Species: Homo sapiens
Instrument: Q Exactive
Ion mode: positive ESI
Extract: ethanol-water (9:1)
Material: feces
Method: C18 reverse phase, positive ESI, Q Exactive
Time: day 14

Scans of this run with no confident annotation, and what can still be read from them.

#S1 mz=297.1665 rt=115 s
strong (>30%): 297.167 [precursor]
medium (5-30%): 85.065 [C5H9O+] 87.044 [C4H7O2+]
weak (<5%): 71.049 [C4H7O+] 79.055 [C6H7+] 81.070 [C6H9+] 89.060 [C4H9O2+] 95.049 [C6H7O+] 95.085 [C7H11+] 97.065 [C6H9O+] 99.044 [C5H7O2+] 109.065 [C7H9O+] 123.081 [C8H11O+] 125.071 194.115 195.121 223.095 [C10H16NaO4+ (C4H10O lost)] 232.929 237.120 279.086 279.121 279.162
Assignment: Ion C14H26NaO5+, likely [M+Na]+ of C14H26O5; structure open. This scan alone may not settle the call.

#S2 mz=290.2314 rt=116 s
strong (>30%): 154.123 [C9H16NO+] 209.154 [C13H21O2+ (C2H11NO2 lost)] 246.170 [C12H24NO4+ (C3H8 lost)]
medium (5-30%): 99.044 [C5H7O2+] 109.101 [C8H13+] 119.086 [C9H11+] 123.081 [C8H11O+] 125.060 [C7H9O2+] 127.075 [C7H11O2+] 133.101 [C10H13+] 137.096 [C9H13O+] 151.112 [C10H15O+] 153.091 [C9H13O2+] 155.127 169.086 173.133 [C13H17+] 191.143 [C13H19O+ (C2H13NO3 lost)] 195.102 209.118 228.160 [C12H22NO3+ (C3H10O lost)] 237.112 255.122
Assignment: Tentative composition C15H32NO4+.

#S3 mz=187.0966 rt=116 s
strong (>30%): 95.086 [C7H11+ (C2H4O4 lost)] 107.086 [C8H11+ (CH4O4 lost)] 123.081 [C8H11O+ (CH2O2 + H2O lost)] 125.096 [C8H13O+ (CH2O3 lost)] 170.118
medium (5-30%): 67.055 [C5H7+] 79.055 [C6H7+] 81.070 [C6H9+] 83.086 [C6H11+] 93.070 [C7H9+ (C2H6O4 lost)] 97.101 [C7H13+ (C2H2O4 lost)] 105.070 [C8H9+ (CH6O4 lost)] 124.084 124.112 135.081 141.091 [C8H13O2+ (CH2O2 lost)] 142.123 151.076 [C9H11O2+ (2 H2O lost)] 152.107 153.091 169.086 [C9H13O3+ (H2O lost)] 187.097 [precursor]
Assignment: Ion C9H15O4+, likely [M+H]+ of C9H14O4; structure open.

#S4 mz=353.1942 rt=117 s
strong (>30%): 353.194 [precursor]
weak (<5%): 87.044 [C4H7O2+] 95.086 [C7H11+] 99.044 [C5H7O2+] 111.044 [C6H7O2+] 121.065 [C8H9O+] 123.081 [C8H11O+] 131.049 [C9H7O+] 137.060 [C8H9O2+] 139.039 [C7H7O3+] 149.096 [C10H13O+] 163.075 [C10H11O2+] 181.050 [C9H9O4+] 209.118 [C12H17O3+] 283.154 301.163 [C13H26NaO6+ (C4H4 lost)] 335.146 335.184 [C17H28NaO5+ (H2O lost)] 336.185
Assignment: Tentative composition C17H30NaO6+. This scan alone may not settle the call.

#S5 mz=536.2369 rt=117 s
strong (>30%): 87.044 [C4H7O2+] 89.060 [C4H9O2+] 127.039 [C6H7O3+] 213.112 [C11H17O4+]
medium (5-30%): 73.029 [C3H5O2+] 85.029 [C4H5O2+] 95.049 [C6H7O+] 97.028 [C5H5O2+] 99.044 [C5H7O2+] 103.039 [C4H7O3+] 109.028 [C6H5O2+] 113.060 [C6H9O2+] 131.070 [C6H11O3+] 133.086 [C6H13O3+] 137.060 [C8H9O2+] 145.050 [C6H9O4+] 161.060 [C10H9O2+] 163.061 [C6H11O5+] 163.076 [C10H11O2+] 167.070 [C9H11O3+] 177.112 [C8H17O4+] 195.101 [C11H15O3+]
Assignment: Ion C23H38NO13+, likely [M+NH4]+ of C23H34O13; structure open.

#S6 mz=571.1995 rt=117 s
strong (>30%): 181.050 [C9H9O4+] 219.102 [C13H15O3+] 571.199 [precursor]
medium (5-30%): 151.039 [C8H7O3+] 167.071 [C9H11O3+] 182.053 213.073 220.105 357.115
weak (<5%): 140.068 155.070 161.060 175.037 181.083 193.085 [C11H13O3+] 195.099 199.060 [C9H11O5+] 205.086 209.081 283.151 339.141 339.178 [C18H27O6+]
Assignment: Ion C26H35O14+, likely [M+H]+ of C26H34O14; structure open.

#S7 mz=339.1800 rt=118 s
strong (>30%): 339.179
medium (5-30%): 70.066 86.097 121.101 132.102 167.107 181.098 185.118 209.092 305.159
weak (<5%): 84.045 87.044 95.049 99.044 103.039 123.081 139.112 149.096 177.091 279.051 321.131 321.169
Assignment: Mass differences fit H2O to 321.169. By mass alone: 121.101 C9H13+, 103.039 C4H7O3+, 87.044 C4H7O2+, 86.097 C5H12N+, 84.045 C4H6NO+, 70.066 C4H8N+. Often a marker: 86.097 (leucine or isoleucine immonium), 70.066 (proline immonium); isomers are possible.

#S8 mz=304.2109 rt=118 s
strong (>30%): 99.044 [C5H7O2+] 137.060 [C8H9O2+] 141.091 [C8H13O2+] 205.123 [C13H17O2+ (C2H13NO3 lost)] 223.133 [C13H19O3+ (C2H11NO2 lost)] 241.144 [C13H21O4+ (C2H9NO lost)] 251.128 269.138
medium (5-30%): 109.065 [C7H9O+] 121.101 [C9H13+] 123.080 [C8H11O+] 125.096 [C8H13O+] 149.096 [C10H13O+] 151.039 [C8H7O3+] 163.112 [C11H15O+] 167.107 [C10H15O2+] 169.086 181.049 183.101 187.097 [C9H15O4+] 233.118 304.211 [precursor]
Assignment: Tentative composition C15H30NO5+. This ion alone may not settle the call.

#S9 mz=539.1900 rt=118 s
strong (>30%): 175.037 [C8H8NaO3+] 539.188 [precursor]
medium (5-30%): 89.060 [C4H9O2+] 140.068 211.076 [C14H11O2+] 249.113 [C14H17O4+] 281.135 [C13H22NaO5+] 297.111
weak (<5%): 81.034 [C5H5O+] 85.029 [C4H5O2+] 87.044 [C4H7O2+] 103.039 [C4H7O3+] 153.055 176.041 181.049 [C9H9O4+] 195.099 [C9H16NaO3+] 232.072 271.096 279.100 281.108 307.117 325.108 [C19H17O5+]
Assignment: Tentative composition C27H32NaO10+. This ion alone may not settle the call.

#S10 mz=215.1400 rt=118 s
strong (>30%): 154.123 [C9H16NO+ (CH3NO2 lost)] 172.133 [C9H18NO2+ (HNCO lost)]
medium (5-30%): 56.050 [C3H6N+] 67.055 [C5H7+] 69.070 [C5H9+] 95.086 [C7H11+] 109.101 [C8H13+] 137.096 [C9H13O+ (CH6N2O2 lost)] 155.126
weak (<5%): 91.054 93.070 110.105 111.081 111.117 119.086 [C9H11+ (CH8N2O3 lost)] 136.112 138.100 173.137 179.107 180.101 196.095 197.130
Assignment: Likely Dethiobiotin, CC1NC(=O)NC1CCCCCC(=O)O (C10H18N2O3, [M+H]+).
Chance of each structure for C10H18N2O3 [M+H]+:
0.78 Dethiobiotin, CC1NC(=O)NC1CCCCCC(=O)O
0.22 not listed

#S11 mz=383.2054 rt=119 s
strong (>30%): 383.206 [precursor]
medium (5-30%): 365.195 [C18H30NaO6+ (H2O lost)]
weak (<5%): 73.029 [C3H5O2+] 87.044 [C4H7O2+] 99.044 [C5H7O2+] 102.092 109.065 [C7H9O+] 129.055 [C6H9O3+] 137.060 [C8H9O2+] 140.068 149.060 [C9H9O2+] 161.061 [C10H9O2+] 162.068 [C10H10O2+•] 167.069 [C7H12NaO3+] 181.084 [C8H14NaO3+] 211.094 [C9H16NaO4+] 252.097 297.075 307.152 [C15H24NaO5+ (C3H8O2 lost)] 325.164 365.158 366.198
Assignment: Tentative composition C18H32NaO7+. This scan alone may not settle the call.

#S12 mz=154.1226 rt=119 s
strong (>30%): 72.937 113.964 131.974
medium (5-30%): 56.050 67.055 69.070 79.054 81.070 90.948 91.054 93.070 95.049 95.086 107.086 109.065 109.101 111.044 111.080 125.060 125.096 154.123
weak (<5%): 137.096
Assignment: Composition C9H16NO+; not identified further. Much of the strong signal is not assigned to this ion.

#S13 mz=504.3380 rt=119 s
strong (>30%): 89.060 [C4H9O2+] 133.086 [C6H13O3+]
medium (5-30%): 87.044 [C4H7O2+] 134.089 177.112 [C8H17O4+] 459.280 [C20H43O11+ (C2H7N lost)] 504.338 [precursor]
weak (<5%): 90.063 103.039 107.070 131.049 131.070 175.097 178.116 195.099 221.139 283.175 317.084 371.228 415.255 447.346 460.284
Assignment: [M+NH4]+ of C22H46O11; best candidate, uncertain: CCOCCOCCOCCOCCOCCOCCOCCOCCOCCOCCO. Likely class: Organooxygen compounds.
Chance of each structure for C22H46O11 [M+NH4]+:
0.64 CCOCCOCCOCCOCCOCCOCCOCCOCCOCCOCCO
0.03 OCCOCCOCCOCCOCCCCOCCOCCOCCOCCOCCO
0.33 not listed

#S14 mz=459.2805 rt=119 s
strong (>30%): 89.060 [C4H9O2+ (*CCOCCO)] 133.086 [C6H13O3+ (*CCOCCOCCO)]
medium (5-30%): 87.044 [C4H7O2+] 99.044 [C5H7O2+] 177.112 [C8H17O4+ (*CCOCCOCCOCCO)]
weak (<5%): 73.029 73.065 90.063 103.039 107.070 117.055 117.091 131.070 134.089 447.346
Assignment: Likely decaethylene glycol, OCCOCCOCCOCCOCCOCCOCCOCCOCCOCCO (C20H42O11, [M+H]+). Likely class: Organooxygen compounds.
Chance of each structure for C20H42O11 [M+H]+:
0.77 decaethylene glycol, OCCOCCOCCOCCOCCOCCOCCOCCOCCOCCO
0.23 not listed

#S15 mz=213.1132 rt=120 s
strong (>30%): 83.086 [C6H11+] 195.090 213.114 [precursor]
medium (5-30%): 55.055 [C4H7+] 79.055 [C6H7+] 93.070 [C7H9+] 95.086 [C7H11+] 99.044 [C5H7O2+] 107.049 [C7H7O+] 107.086 [C8H11+] 111.081 [C7H11O+] 121.065 [C8H9O+ (C3H8O3 lost)] 121.101 [C9H13+ (C2H4O4 lost)] 135.117 [C10H15+ (CH2O4 lost)] 137.096 [C9H13O+ (C2H4O3 lost)] 149.096 [C10H13O+ (CH2O2 + H2O lost)] 153.091 [C9H13O2+ (C2H4O2 lost)] 155.107 [C9H15O2+ (C2H2O2 lost)] 157.086 [C8H13O3+ (C3H4O lost)] 167.070 [C9H11O3+ (C2H6O lost)] 167.107 [C10H15O2+ (CH2O2 lost)] 175.097 [C8H15O4+ (C3H2 lost)]
Assignment: Tentative composition C11H17O4+.

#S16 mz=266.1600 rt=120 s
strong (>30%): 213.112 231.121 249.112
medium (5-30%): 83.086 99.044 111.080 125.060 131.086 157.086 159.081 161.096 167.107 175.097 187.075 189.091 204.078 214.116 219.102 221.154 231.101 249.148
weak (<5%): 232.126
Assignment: Composition C11H24NO6+; not identified further. Much of the strong signal is not assigned to this ion.

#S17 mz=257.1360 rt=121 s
strong (>30%): 257.136 [precursor]
medium (5-30%): 99.044 [C5H7O2+] 111.081 [C7H11O+]
weak (<5%): 89.060 [C4H9O2+] 93.070 [C7H9+] 95.049 [C6H7O+] 95.086 [C7H11+] 97.065 [C6H9O+] 101.060 [C5H9O2+] 109.065 [C7H9O+] 112.084 121.101 [C9H13+] 123.080 [C8H11O+] 141.091 [C8H13O2+] 163.112 [C11H15O+ (H7NaO4 lost)] 179.107 [C11H15O2+ (H7NaO3 lost)] 181.086 193.086 221.081 221.117 221.153 239.128
Assignment: Ion C11H22NaO5+, likely [M+Na]+ of C11H22O5; structure open. This ion alone may not settle the call.

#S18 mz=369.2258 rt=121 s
strong (>30%): 369.226 [precursor]
medium (5-30%): 351.215 [C20H31O5+ (H2O lost)]
weak (<5%): 81.070 [C6H9+] 85.065 [C5H9O+] 87.044 [C4H7O2+] 89.060 [C4H9O2+] 95.086 [C7H11+] 97.101 [C7H13+] 99.044 [C5H7O2+] 109.065 [C7H9O+] 109.101 [C8H13+] 123.081 [C8H11O+] 125.097 [C8H13O+] 140.068 147.117 [C11H15+] 165.091 [C10H13O2+] 183.101 [C10H15O3+] 189.112 [C9H17O4+] 207.065 351.178 352.181 352.218
Assignment: Ion C20H33O6+, likely [M+H]+ of C20H32O6; structure open. This scan alone may not settle the call.

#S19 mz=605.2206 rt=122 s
strong (>30%): 605.221 [precursor]
medium (5-30%): 89.060 [C4H9O2+] 275.080 431.097 [C19H20NaO10+]
weak (<5%): 87.044 [C4H7O2+] 129.055 [C6H9O3+] 133.086 [C6H13O3+] 137.060 [C8H9O2+] 151.039 [C8H7O3+] 161.060 [C10H9O2+] 179.070 [C10H11O3+] 181.050 [C9H9O4+] 193.086 [C11H13O3+] 215.059 219.061 249.112 [C14H17O4+] 250.116 251.120 257.070 397.126 [C20H22NaO7+] 429.103 431.161
Assignment: Likely Lyoniresinol 9'-glucoside, COc1cc(C2c3c(cc(OC)c(O)c3OC)CC(CO)C2COC2OC(CO)C(O)C(O)C2O)cc(OC)c1O or a close isomer (C28H38O13, [M+Na]+).
Chance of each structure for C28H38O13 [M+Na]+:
0.48 Lyoniresinol 9'-glucoside, COc1cc(C2c3c(cc(OC)c(O)c3OC)CC(CO)C2COC2OC(CO)C(O)C(O)C2O)cc(OC)c1O
0.04 Lyoniresinol 9-glucoside, COc1cc(C2c3c(cc(OC)c(O)c3OC)CC(COC3OC(CO)C(O)C(O)C3O)C2CO)cc(OC)c1O
0.48 not listed

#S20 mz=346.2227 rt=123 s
strong (>30%): 95.049 [C6H7O+] 99.044 [C5H7O2+] 109.065 [C7H9O+] 123.080 [C8H11O+] 137.060 [C8H9O2+] 153.091 [C9H13O2+] 211.076 247.133 [C15H19O3+ (C2H13NO3 lost)] 265.144 [C15H21O4+ (C2H11NO2 lost)] 283.154 [C15H23O5+ (C2H9NO lost)] 293.174 [C17H25O4+ (2 H2O + NH3 lost)]
medium (5-30%): 97.065 [C6H9O+] 121.065 [C8H9O+] 125.060 [C7H9O2+] 125.096 [C8H13O+] 127.076 [C7H11O2+] 183.102 [C10H15O3+] 212.079 225.091 225.113 293.138 346.224 [precursor]
Assignment: Ion C17H32NO6+, likely [M+NH4]+ of C17H28O6; structure open. This scan alone may not settle the call.

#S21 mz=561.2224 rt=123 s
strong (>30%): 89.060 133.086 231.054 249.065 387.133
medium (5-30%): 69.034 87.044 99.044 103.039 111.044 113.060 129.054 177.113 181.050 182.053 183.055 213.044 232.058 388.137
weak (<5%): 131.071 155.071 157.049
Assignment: By mass alone: 103.039 C4H7O3+, 89.060 C4H9O2+, 87.044 C4H7O2+, 69.034 C4H5O+. Often a marker: 89.060 (polyethylene glycol unit); isomers are possible.

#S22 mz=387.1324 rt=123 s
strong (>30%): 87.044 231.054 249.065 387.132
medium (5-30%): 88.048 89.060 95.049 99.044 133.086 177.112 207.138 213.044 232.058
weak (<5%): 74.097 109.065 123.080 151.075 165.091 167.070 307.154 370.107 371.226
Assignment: By mass alone: 89.060 C4H9O2+, 87.044 C4H7O2+. Often a marker: 89.060 (polyethylene glycol unit); isomers are possible.
